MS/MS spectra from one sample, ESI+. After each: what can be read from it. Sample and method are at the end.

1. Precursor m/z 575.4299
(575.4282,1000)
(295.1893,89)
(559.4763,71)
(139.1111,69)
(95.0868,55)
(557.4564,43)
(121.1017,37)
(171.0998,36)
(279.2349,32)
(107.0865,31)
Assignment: Best ion formula, uncertain: C35H59O6+. Retention 577 s.

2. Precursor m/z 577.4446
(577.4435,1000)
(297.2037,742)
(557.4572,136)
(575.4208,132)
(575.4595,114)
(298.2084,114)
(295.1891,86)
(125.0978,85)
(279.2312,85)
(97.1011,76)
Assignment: Best ion formula, uncertain: C35H61O6+. This scan alone may not settle the call. Retention 589 s.

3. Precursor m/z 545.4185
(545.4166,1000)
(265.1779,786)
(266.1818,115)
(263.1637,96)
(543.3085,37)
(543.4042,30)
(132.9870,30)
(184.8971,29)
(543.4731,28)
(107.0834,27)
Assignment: Best ion formula, uncertain: C32H58NaO5+. Estimated probability 0.69. Retention 591 s.
Annotated peaks: m/z 263.1637 C16H23O3+ | m/z 265.1779 C14H26NaO3+ | m/z 545.4166 precursor

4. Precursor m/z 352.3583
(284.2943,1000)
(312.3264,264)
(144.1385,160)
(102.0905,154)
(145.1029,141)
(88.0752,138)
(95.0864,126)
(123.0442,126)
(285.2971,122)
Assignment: Best ion formula, uncertain: C23H46NO+. This scan alone may not settle the call. Estimated probability 0.73. Retention 601 s.
Ranked candidates for C23H45NO [M+H]+: 0.10 N-cyclopentyloctadecanamide, CCCCCCCCCCCCCCCCCC(=O)NC1CCCC1 | 0.90 none of these
Annotated peaks: m/z 88.0752 C4H10NO+ | m/z 95.0864 C7H11+ | m/z 102.0905 C5H12NO+ | m/z 144.1385 C8H18NO+ | m/z 284.2943 C18H38NO+ loss of C5H8 | m/z 312.3264 C20H42NO+ loss of C3H4

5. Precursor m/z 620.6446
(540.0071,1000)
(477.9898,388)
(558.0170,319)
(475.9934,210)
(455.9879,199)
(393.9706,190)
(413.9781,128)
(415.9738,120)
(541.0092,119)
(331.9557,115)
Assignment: Reads as inorganic or metal-containing ion. This scan alone may not settle the call. Estimated probability 0.75. Retention 618 s.

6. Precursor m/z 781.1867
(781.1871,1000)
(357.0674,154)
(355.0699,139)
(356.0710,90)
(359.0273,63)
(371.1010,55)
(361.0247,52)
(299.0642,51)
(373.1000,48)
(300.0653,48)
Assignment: Reads as siloxane background ion. This scan alone may not settle the call. Estimated probability 0.93. Retention 627 s.

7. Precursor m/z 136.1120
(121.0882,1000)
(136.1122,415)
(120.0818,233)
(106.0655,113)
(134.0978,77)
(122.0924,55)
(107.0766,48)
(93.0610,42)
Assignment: Composition C9H14N+; not identified further. This scan alone may not settle the call. Estimated probability 0.98. Retention 786 s.
Annotated peaks: m/z 106.0655 C7H8N+ loss of C2H6 | m/z 120.0818 C8H10N+ loss of CH4 | m/z 121.0882 C8H11N+• | m/z 136.1122 precursor

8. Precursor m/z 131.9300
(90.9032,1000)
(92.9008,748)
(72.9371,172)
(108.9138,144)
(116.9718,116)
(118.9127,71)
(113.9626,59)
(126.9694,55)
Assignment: Reads as inorganic or metal-containing ion. Estimated probability 0.80. Retention 794 s.

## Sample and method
Organism: Homo sapiens
Acquired on: maXis
Method: C18 reverse phase, positive ESI, Bruker maXis Impact HD
Rerun: yes
Clinical group: HIV infection
Material: blood plasma
Extract: ethanol-water (9:1)
Study: U19 - HNRC Plasma HIV and Depression - Updated Project - ReDU
